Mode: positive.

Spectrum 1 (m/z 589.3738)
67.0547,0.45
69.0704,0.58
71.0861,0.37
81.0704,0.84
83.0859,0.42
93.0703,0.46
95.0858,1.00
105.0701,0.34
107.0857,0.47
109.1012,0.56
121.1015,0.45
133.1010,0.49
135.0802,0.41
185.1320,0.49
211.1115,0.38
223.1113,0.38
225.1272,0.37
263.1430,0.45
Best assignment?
By mass alone: 135.0802 C9H11O+, 109.1012 C8H13+, 107.0857 C8H11+, 105.0701 C8H9+, 95.0858 C7H11+, 93.0703 C7H9+, 83.0859 C6H11+, 81.0704 C6H9+, 71.0861 C5H11+, 69.0704 C5H9+, 67.0547 C5H7+. It comes off at 7.1 min.

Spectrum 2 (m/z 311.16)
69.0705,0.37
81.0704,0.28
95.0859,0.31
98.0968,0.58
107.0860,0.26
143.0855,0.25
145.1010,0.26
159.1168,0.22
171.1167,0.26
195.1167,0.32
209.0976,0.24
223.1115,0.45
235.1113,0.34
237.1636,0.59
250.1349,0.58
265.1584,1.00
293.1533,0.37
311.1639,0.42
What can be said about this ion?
By mass alone: 171.1167 C13H15+, 159.1168 C12H15+, 143.0855 C11H11+, 107.0860 C8H11+, 98.0968 C6H12N+, 95.0859 C7H11+, 81.0704 C6H9+, 69.0705 C5H9+. It comes off at 6.8 min.

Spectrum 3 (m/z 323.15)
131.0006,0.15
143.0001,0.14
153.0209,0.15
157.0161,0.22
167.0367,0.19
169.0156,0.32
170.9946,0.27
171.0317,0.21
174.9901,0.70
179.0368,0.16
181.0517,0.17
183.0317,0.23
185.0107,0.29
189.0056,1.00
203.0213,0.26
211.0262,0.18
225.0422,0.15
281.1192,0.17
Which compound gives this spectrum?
Reads as nickel adduct ion (NiC17H29O2+). Confidence 0.62. It comes off at 7.1 min.

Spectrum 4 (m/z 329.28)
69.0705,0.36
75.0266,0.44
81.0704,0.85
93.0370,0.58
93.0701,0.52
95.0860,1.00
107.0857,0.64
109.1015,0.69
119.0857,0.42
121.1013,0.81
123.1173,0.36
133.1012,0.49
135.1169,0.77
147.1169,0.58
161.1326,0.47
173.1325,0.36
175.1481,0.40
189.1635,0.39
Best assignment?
By mass alone: 123.1173 C9H15+, 119.0857 C9H11+, 109.1015 C8H13+, 107.0857 C8H11+, 95.0860 C7H11+, 93.0701 C7H9+, 81.0704 C6H9+, 69.0705 C5H9+. It comes off at 6.9 min.

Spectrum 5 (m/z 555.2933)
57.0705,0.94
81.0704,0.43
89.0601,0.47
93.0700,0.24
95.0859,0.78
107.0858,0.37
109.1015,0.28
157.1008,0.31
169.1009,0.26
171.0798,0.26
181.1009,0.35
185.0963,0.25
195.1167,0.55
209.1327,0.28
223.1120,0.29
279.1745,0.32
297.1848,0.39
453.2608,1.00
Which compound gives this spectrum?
By mass alone: 169.1009 C13H13+, 109.1015 C8H13+, 107.0858 C8H11+, 95.0859 C7H11+, 93.0700 C7H9+, 89.0601 C4H9O2+, 81.0704 C6H9+. Possible markers: 89.0601 (polyethylene glycol unit). It comes off at 7.0 min.

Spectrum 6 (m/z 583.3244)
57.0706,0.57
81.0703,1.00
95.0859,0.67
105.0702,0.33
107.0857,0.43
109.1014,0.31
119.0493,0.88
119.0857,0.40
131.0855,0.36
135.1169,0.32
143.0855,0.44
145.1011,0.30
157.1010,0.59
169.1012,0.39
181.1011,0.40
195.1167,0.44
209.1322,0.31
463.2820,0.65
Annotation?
By mass alone: 169.1012 C13H13+, 157.1010 C12H13+, 143.0855 C11H11+, 131.0855 C10H11+, 119.0857 C9H11+, 109.1014 C8H13+, 107.0857 C8H11+, 105.0702 C8H9+, 95.0859 C7H11+, 81.0703 C6H9+. It comes off at 7.2 min.

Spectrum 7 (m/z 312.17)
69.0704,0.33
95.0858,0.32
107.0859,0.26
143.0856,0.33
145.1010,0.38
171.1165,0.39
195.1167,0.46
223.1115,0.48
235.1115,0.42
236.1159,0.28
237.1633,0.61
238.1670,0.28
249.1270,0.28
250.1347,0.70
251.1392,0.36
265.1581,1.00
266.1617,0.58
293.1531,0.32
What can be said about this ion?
By mass alone: 143.0856 C11H11+, 107.0859 C8H11+, 95.0858 C7H11+, 69.0704 C5H9+. It comes off at 6.8 min.

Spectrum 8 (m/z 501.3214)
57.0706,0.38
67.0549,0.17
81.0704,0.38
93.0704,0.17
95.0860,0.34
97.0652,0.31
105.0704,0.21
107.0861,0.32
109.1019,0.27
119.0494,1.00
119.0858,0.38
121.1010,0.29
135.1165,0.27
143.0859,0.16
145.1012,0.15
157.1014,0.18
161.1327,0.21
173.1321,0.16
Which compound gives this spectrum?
By mass alone: 161.1327 C12H17+, 157.1014 C12H13+, 143.0859 C11H11+, 119.0858 C9H11+, 107.0861 C8H11+, 105.0704 C8H9+, 97.0652 C6H9O+, 95.0860 C7H11+, 93.0704 C7H9+, 81.0704 C6H9+, 67.0549 C5H7+. It comes off at 7.2 min.

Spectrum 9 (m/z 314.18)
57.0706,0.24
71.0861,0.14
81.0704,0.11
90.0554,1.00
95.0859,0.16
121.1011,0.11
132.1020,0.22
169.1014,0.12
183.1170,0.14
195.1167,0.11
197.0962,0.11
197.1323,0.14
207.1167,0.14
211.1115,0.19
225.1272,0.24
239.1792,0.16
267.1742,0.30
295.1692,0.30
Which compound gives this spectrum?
By mass alone: 132.1020 C6H14NO2+, 95.0859 C7H11+, 90.0554 C3H8NO2+, 81.0704 C6H9+, 71.0861 C5H11+. It comes off at 7.0 min.

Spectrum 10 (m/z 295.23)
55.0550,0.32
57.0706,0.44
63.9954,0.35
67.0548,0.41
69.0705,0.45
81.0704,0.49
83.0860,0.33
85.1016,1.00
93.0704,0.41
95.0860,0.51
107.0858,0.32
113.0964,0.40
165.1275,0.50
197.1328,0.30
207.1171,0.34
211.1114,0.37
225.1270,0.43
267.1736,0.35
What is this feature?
By mass alone: 95.0860 C7H11+, 93.0704 C7H9+, 85.1016 C6H13+, 83.0860 C6H11+, 81.0704 C6H9+, 69.0705 C5H9+, 67.0548 C5H7+. It comes off at 7.0 min.

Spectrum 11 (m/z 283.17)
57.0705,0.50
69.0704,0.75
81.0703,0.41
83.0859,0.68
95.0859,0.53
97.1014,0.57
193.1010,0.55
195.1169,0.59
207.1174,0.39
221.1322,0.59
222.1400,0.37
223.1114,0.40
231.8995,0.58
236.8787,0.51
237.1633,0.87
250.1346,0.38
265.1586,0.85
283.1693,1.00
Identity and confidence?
By mass alone: 97.1014 C7H13+, 95.0859 C7H11+, 83.0859 C6H11+, 81.0703 C6H9+, 69.0704 C5H9+. It comes off at 6.9 min.

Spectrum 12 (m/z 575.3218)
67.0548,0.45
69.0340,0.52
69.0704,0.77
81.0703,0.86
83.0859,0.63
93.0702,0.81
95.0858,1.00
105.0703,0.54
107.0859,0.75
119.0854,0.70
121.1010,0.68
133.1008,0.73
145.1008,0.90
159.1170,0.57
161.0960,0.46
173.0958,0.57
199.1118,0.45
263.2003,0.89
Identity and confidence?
By mass alone: 161.0960 C11H13O+, 159.1170 C12H15+, 119.0854 C9H11+, 107.0859 C8H11+, 105.0703 C8H9+, 95.0858 C7H11+, 93.0702 C7H9+, 83.0859 C6H11+, 81.0703 C6H9+, 69.0704 C5H9+, 69.0340 C4H5O+, 67.0548 C5H7+. It comes off at 7.2 min.

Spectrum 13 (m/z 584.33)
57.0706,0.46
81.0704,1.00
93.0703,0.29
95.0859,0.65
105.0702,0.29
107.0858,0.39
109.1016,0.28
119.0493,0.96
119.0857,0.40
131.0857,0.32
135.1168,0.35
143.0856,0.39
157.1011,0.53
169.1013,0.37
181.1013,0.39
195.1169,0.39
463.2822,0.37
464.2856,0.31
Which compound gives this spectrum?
By mass alone: 169.1013 C13H13+, 157.1011 C12H13+, 143.0856 C11H11+, 131.0857 C10H11+, 119.0857 C9H11+, 109.1016 C8H13+, 107.0858 C8H11+, 105.0702 C8H9+, 95.0859 C7H11+, 93.0703 C7H9+, 81.0704 C6H9+. It comes off at 7.2 min.

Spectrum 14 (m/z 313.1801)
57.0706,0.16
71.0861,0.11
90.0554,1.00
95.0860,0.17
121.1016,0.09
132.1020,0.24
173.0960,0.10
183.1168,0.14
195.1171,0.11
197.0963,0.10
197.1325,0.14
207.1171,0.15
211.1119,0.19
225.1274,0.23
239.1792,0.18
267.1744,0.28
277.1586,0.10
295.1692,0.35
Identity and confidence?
By mass alone: 132.1020 C6H14NO2+, 95.0860 C7H11+, 90.0554 C3H8NO2+, 71.0861 C5H11+. It comes off at 6.9 min.

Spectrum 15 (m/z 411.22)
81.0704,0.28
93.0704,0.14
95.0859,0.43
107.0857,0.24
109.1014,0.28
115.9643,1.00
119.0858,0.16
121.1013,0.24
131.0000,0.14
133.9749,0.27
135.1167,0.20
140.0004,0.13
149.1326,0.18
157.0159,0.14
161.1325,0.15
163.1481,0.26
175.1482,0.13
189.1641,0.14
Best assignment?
By mass alone: 163.1481 C12H19+, 161.1325 C12H17+, 149.1326 C11H17+, 119.0858 C9H11+, 109.1014 C8H13+, 107.0857 C8H11+, 95.0859 C7H11+, 93.0704 C7H9+, 81.0704 C6H9+. It comes off at 7.1 min.

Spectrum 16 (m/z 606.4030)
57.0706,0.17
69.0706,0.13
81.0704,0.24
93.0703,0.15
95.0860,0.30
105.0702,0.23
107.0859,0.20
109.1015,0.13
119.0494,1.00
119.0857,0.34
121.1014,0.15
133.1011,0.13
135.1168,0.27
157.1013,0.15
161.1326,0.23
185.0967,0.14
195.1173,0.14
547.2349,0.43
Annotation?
By mass alone: 161.1326 C12H17+, 157.1013 C12H13+, 119.0857 C9H11+, 109.1015 C8H13+, 107.0859 C8H11+, 105.0702 C8H9+, 95.0860 C7H11+, 93.0703 C7H9+, 81.0704 C6H9+. It comes off at 7.2 min.

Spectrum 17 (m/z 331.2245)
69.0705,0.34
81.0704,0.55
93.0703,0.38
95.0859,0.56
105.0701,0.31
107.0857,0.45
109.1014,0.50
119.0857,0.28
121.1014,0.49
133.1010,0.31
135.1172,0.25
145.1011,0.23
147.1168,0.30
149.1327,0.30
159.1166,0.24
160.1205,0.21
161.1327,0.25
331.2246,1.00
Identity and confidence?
By mass alone: 161.1327 C12H17+, 149.1327 C11H17+, 147.1168 C11H15+, 119.0857 C9H11+, 109.1014 C8H13+, 107.0857 C8H11+, 105.0701 C8H9+, 95.0859 C7H11+, 93.0703 C7H9+, 81.0704 C6H9+, 69.0705 C5H9+. It comes off at 6.8 min.

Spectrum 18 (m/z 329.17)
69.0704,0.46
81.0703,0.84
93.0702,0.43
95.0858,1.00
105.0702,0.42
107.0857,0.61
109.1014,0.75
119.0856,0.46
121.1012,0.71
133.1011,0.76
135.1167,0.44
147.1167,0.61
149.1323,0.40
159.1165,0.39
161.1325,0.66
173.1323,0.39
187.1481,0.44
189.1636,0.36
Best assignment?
By mass alone: 161.1325 C12H17+, 149.1323 C11H17+, 147.1167 C11H15+, 119.0856 C9H11+, 109.1014 C8H13+, 107.0857 C8H11+, 105.0702 C8H9+, 95.0858 C7H11+, 93.0702 C7H9+, 81.0703 C6H9+, 69.0704 C5H9+. It comes off at 6.9 min.

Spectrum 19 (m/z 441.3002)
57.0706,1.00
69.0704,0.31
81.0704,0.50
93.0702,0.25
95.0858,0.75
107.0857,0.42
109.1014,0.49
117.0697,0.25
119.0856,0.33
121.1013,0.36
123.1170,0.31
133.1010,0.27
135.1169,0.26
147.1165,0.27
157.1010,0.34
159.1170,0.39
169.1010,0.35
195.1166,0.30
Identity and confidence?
By mass alone: 169.1010 C13H13+, 159.1170 C12H15+, 157.1010 C12H13+, 123.1170 C9H15+, 119.0856 C9H11+, 117.0697 C9H9+, 109.1014 C8H13+, 107.0857 C8H11+, 95.0858 C7H11+, 93.0702 C7H9+, 81.0704 C6H9+, 69.0704 C5H9+. It comes off at 7.2 min.

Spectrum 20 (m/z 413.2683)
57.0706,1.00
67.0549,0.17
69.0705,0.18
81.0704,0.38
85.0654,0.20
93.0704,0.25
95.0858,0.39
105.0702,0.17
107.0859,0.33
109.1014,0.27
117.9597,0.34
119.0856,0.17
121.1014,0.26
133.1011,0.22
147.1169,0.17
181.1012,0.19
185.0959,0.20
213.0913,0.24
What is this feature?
By mass alone: 147.1169 C11H15+, 119.0856 C9H11+, 109.1014 C8H13+, 107.0859 C8H11+, 105.0702 C8H9+, 95.0858 C7H11+, 93.0704 C7H9+, 85.0654 C5H9O+, 81.0704 C6H9+, 69.0705 C5H9+. It comes off at 7.0 min.

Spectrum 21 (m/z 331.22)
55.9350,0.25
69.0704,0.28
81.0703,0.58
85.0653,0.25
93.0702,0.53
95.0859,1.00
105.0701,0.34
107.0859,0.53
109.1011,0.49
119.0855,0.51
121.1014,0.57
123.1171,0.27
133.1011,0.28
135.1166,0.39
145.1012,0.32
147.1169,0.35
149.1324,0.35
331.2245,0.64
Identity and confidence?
By mass alone: 149.1324 C11H17+, 147.1169 C11H15+, 123.1171 C9H15+, 119.0855 C9H11+, 109.1011 C8H13+, 107.0859 C8H11+, 105.0701 C8H9+, 95.0859 C7H11+, 93.0702 C7H9+, 85.0653 C5H9O+, 81.0703 C6H9+, 69.0704 C5H9+. It comes off at 7.0 min.

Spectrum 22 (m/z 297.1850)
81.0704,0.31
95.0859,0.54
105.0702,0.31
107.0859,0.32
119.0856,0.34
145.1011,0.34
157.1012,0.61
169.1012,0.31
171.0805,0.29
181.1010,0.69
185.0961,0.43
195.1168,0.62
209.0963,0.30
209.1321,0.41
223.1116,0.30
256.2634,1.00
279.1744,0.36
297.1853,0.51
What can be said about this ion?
By mass alone: 169.1012 C13H13+, 157.1012 C12H13+, 119.0856 C9H11+, 107.0859 C8H11+, 105.0702 C8H9+, 95.0859 C7H11+, 81.0704 C6H9+. It comes off at 7.2 min.

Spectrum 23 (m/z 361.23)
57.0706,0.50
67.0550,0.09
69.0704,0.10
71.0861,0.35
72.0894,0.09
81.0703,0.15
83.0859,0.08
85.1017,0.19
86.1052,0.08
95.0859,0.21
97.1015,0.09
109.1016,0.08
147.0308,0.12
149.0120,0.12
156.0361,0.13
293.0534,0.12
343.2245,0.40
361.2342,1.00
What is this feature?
By mass alone: 109.1016 C8H13+, 97.1015 C7H13+, 95.0859 C7H11+, 85.1017 C6H13+, 83.0859 C6H11+, 81.0703 C6H9+, 71.0861 C5H11+, 69.0704 C5H9+. It comes off at 6.8 min.

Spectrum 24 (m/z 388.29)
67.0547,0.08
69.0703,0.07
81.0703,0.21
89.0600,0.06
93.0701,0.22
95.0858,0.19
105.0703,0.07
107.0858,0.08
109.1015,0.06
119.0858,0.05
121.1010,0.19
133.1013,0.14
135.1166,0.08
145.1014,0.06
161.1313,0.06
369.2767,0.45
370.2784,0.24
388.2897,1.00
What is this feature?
By mass alone: 119.0858 C9H11+, 109.1015 C8H13+, 107.0858 C8H11+, 105.0703 C8H9+, 95.0858 C7H11+, 93.0701 C7H9+, 89.0600 C4H9O2+, 81.0703 C6H9+, 69.0703 C5H9+, 67.0547 C5H7+. It comes off at 6.8 min.

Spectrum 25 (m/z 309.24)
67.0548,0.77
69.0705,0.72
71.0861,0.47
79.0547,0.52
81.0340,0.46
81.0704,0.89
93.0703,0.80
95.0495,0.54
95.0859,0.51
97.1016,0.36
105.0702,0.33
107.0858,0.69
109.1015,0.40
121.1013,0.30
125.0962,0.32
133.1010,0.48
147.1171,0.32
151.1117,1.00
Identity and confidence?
By mass alone: 109.1015 C8H13+, 107.0858 C8H11+, 105.0702 C8H9+, 97.1016 C7H13+, 95.0859 C7H11+, 95.0495 C6H7O+, 93.0703 C7H9+, 81.0704 C6H9+, 81.0340 C5H5O+, 79.0547 C6H7+, 71.0861 C5H11+, 69.0705 C5H9+, 67.0548 C5H7+. It comes off at 6.9 min.

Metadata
Organism or sample type: Euphorbiaceae
Mass spectrometer: Q-Exactive Plus
Preparation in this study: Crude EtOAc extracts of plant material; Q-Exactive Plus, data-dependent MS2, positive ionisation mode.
Sample metadata: setting: New Caledonia; extract: ethyl acetate; material: plant crude extract; method: Q-Exactive Plus, ddMS2, positive mode
Study: New Caledonian Euphorbiaceae part1
Repository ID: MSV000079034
